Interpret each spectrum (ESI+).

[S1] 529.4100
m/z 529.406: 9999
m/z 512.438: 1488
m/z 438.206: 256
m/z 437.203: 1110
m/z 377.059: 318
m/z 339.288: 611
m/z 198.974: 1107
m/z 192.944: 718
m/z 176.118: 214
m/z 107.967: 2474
No confident match or formula. Elutes at 1106 s.

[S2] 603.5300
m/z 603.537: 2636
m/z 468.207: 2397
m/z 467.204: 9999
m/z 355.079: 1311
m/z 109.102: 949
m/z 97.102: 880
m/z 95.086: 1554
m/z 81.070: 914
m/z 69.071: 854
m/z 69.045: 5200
By mass alone: 109.102 C8H13+, 97.102 C7H13+, 95.086 C7H11+, 81.070 C6H9+, 69.071 C5H9+, 69.045 C3H5N2+. Elutes at 1106 s.

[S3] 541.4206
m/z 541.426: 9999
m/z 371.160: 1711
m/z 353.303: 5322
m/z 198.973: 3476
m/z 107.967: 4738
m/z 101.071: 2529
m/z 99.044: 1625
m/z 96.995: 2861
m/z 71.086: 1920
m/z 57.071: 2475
By mass alone: 101.071 C4H9N2O+, 99.044 C5H7O2+, 71.086 C5H11+, 57.071 C4H9+. Elutes at 1109 s.

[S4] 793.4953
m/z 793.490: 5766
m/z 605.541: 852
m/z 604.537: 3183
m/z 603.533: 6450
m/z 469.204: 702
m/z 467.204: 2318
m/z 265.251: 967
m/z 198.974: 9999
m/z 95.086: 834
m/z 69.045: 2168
By mass alone: 95.086 C7H11+, 69.045 C3H5N2+. Elutes at 1121 s.

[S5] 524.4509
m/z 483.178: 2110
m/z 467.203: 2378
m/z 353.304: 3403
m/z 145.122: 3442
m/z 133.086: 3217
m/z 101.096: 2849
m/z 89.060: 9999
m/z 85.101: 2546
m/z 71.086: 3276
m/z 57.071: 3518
By mass alone: 101.096 C6H13O+, 89.060 C4H9O2+, 85.101 C6H13+, 71.086 C5H11+, 57.071 C4H9+. Possible markers: 89.060 (polyethylene glycol unit). Elutes at 1125 s.

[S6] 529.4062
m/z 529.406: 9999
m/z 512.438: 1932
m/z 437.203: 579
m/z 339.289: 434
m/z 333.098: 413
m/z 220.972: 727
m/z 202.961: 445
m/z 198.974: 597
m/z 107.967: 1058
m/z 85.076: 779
By mass alone: 85.076 C4H9N2+. Elutes at 1129 s.

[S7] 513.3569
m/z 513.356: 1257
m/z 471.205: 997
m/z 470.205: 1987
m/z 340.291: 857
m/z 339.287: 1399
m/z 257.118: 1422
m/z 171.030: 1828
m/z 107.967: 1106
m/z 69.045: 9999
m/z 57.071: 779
By mass alone: 171.030 C7H7O5+, 69.045 C3H5N2+, 57.071 C4H9+. Elutes at 1145 s.

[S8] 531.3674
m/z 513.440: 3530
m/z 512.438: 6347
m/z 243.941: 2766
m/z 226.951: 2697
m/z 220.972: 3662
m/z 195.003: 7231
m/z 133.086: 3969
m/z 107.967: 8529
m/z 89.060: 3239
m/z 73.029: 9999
By mass alone: 89.060 C4H9O2+, 73.029 C3H5O2+. Possible markers: 89.060 (polyethylene glycol unit). Elutes at 1147 s.

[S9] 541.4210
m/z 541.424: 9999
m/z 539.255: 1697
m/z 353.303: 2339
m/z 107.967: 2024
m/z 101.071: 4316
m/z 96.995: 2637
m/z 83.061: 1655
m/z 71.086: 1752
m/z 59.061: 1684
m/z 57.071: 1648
By mass alone: 101.071 C4H9N2O+, 83.061 C4H7N2+, 71.086 C5H11+, 59.061 C2H7N2+, 57.071 C4H9+. Elutes at 1158 s.

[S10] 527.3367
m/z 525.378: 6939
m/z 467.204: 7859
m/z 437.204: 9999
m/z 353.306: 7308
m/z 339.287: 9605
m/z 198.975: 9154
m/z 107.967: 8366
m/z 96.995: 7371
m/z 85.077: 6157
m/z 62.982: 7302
By mass alone: 85.077 C4H9N2+. Elutes at 1160 s.

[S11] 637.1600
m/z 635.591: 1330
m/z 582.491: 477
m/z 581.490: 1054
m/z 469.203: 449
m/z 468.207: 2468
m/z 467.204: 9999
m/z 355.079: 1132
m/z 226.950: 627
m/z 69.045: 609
By mass alone: 69.045 C3H5N2+. Elutes at 1174 s.

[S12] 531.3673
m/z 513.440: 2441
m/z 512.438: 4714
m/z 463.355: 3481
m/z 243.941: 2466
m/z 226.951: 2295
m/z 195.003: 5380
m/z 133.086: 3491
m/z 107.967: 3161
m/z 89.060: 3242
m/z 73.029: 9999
By mass alone: 89.060 C4H9O2+, 73.029 C3H5O2+. Possible markers: 89.060 (polyethylene glycol unit). Elutes at 1175 s.

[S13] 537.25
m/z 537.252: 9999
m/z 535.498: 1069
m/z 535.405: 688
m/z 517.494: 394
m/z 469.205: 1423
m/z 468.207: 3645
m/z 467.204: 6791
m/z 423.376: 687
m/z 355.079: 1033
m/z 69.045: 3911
By mass alone: 69.045 C3H5N2+. Elutes at 1182 s.

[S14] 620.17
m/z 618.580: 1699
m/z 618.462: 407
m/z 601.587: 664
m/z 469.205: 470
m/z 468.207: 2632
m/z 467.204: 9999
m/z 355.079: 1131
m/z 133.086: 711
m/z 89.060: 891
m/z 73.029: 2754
By mass alone: 89.060 C4H9O2+, 73.029 C3H5O2+. Elutes at 1183 s.

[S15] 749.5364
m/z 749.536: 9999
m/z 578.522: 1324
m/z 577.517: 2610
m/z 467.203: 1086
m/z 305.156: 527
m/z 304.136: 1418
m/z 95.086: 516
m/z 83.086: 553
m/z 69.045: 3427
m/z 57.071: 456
By mass alone: 95.086 C7H11+, 83.086 C6H11+, 69.045 C3H5N2+, 57.071 C4H9+. Elutes at 1184 s.

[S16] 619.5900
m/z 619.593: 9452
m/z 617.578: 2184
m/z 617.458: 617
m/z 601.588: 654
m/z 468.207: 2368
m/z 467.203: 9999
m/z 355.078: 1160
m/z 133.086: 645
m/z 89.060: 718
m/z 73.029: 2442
By mass alone: 89.060 C4H9O2+, 73.029 C3H5O2+. Elutes at 1185 s.

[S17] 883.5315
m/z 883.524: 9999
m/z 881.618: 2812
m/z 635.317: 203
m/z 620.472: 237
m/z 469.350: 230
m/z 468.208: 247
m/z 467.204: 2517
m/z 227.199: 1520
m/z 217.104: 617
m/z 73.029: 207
By mass alone: 73.029 C3H5O2+. Elutes at 1185 s.

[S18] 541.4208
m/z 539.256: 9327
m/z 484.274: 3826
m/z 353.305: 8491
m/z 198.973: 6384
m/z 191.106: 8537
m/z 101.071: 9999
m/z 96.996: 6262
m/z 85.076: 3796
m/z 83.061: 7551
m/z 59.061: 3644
By mass alone: 101.071 C4H9N2O+, 85.076 C4H9N2+, 83.061 C4H7N2+, 59.061 C2H7N2+. Elutes at 1186 s.

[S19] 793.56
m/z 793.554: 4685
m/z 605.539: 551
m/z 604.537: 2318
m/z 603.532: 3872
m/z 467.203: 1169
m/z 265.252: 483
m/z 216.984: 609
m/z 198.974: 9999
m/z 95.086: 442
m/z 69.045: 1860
Ion formula probably C45H78NO10+. The selected precursor is its M+1 isotope peak. Elutes at 1187 s.

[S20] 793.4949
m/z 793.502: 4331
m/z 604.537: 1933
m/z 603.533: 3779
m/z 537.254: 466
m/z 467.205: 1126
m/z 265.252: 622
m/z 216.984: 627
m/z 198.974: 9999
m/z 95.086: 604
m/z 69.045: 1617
By mass alone: 95.086 C7H11+, 69.045 C3H5N2+. Elutes at 1192 s.

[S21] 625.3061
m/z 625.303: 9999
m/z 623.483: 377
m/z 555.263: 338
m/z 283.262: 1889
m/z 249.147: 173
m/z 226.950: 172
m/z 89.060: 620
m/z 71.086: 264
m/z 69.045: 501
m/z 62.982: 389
By mass alone: 89.060 C4H9O2+, 71.086 C5H11+, 69.045 C3H5N2+. Possible markers: 89.060 (polyethylene glycol unit). Elutes at 1195 s.

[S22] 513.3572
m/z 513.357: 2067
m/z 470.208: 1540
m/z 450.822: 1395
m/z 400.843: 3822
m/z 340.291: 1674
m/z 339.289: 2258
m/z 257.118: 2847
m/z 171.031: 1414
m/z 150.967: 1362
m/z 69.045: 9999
By mass alone: 69.045 C3H5N2+. Elutes at 1197 s.

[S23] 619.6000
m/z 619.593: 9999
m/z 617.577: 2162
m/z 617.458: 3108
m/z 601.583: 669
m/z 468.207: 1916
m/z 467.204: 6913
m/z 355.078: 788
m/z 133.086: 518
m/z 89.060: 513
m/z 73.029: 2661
By mass alone: 89.060 C4H9O2+, 73.029 C3H5O2+. Elutes at 1203 s.

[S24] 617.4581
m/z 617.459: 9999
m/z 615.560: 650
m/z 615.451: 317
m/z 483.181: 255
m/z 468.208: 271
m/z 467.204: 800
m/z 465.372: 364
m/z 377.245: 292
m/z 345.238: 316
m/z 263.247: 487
No annotation. Elutes at 1208 s.

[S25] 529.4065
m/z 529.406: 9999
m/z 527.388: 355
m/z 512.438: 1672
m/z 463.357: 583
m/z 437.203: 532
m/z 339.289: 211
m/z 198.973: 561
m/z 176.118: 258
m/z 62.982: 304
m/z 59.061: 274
By mass alone: 59.061 C2H7N2+. Elutes at 1208 s.

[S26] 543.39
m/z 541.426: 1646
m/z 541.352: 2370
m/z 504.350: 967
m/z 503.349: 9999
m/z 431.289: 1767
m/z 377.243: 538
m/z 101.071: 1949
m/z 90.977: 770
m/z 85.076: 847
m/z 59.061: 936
By mass alone: 101.071 C4H9N2O+, 85.076 C4H9N2+, 59.061 C2H7N2+. Elutes at 1210 s.

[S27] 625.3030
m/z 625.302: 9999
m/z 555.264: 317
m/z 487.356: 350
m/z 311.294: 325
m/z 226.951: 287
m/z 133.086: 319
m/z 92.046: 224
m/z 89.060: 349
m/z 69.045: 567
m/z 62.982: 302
By mass alone: 133.086 C6H13O3+, 89.060 C4H9O2+, 69.045 C3H5N2+. Possible markers: 133.086 (polyethylene glycol unit), 89.060 (polyethylene glycol unit). Elutes at 1221 s.

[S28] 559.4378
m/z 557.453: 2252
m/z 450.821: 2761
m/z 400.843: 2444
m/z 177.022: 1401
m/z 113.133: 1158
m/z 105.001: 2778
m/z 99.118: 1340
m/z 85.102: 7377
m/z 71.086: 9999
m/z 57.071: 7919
By mass alone: 113.133 C8H17+, 99.118 C7H15+, 85.102 C6H13+, 71.086 C5H11+, 57.071 C4H9+. Elutes at 1221 s.

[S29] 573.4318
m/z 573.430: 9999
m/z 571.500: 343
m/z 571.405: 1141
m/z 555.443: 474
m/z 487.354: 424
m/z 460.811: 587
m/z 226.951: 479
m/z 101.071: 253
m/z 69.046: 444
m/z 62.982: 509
By mass alone: 101.071 C4H9N2O+, 69.046 C3H5N2+. Elutes at 1222 s.

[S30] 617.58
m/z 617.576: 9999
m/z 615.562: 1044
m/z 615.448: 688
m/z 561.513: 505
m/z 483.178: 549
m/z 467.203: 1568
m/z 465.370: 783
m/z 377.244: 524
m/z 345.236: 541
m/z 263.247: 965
Unknown. Elutes at 1222 s.

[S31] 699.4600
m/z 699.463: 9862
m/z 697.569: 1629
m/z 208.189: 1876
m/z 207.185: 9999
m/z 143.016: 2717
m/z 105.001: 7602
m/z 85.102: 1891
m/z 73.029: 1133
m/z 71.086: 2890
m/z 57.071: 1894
By mass alone: 85.102 C6H13+, 73.029 C3H5O2+, 71.086 C5H11+, 57.071 C4H9+. Elutes at 1226 s.

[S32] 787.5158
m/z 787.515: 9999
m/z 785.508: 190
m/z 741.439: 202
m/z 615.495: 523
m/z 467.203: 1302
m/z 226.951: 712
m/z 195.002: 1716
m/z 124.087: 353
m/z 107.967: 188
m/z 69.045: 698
By mass alone: 69.045 C3H5N2+. Elutes at 1227 s.

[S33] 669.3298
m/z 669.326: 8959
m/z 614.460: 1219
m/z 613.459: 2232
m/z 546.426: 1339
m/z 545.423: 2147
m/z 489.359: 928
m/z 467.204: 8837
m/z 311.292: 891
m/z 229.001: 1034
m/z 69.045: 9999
By mass alone: 69.045 C3H5N2+. Elutes at 1230 s.

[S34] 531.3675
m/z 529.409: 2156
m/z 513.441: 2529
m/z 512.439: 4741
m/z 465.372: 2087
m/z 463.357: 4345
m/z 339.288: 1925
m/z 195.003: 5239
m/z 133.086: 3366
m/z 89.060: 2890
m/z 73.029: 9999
By mass alone: 89.060 C4H9O2+, 73.029 C3H5O2+. Possible markers: 89.060 (polyethylene glycol unit). Elutes at 1231 s.

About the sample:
Organism: Nostoc punctiforme
Acquired on: Q Exactive
Preparation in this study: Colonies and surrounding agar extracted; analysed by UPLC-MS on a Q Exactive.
Study design: Nostoc punctiforme wild type and a pks2 knockout mutant were grown on nitrogen-replete (BG11) and nitrogen-free (BG110) agar. Colonies and surrounding agar were extracted to compare metabolite profiles between mutant and wild type.
Strain: ATCC 29133 (PCC 73102)
Genotype: pks2 knockout
Extract: colony and surrounding agar
Project: Nostoc punctiforme ATCC 29133
Accession: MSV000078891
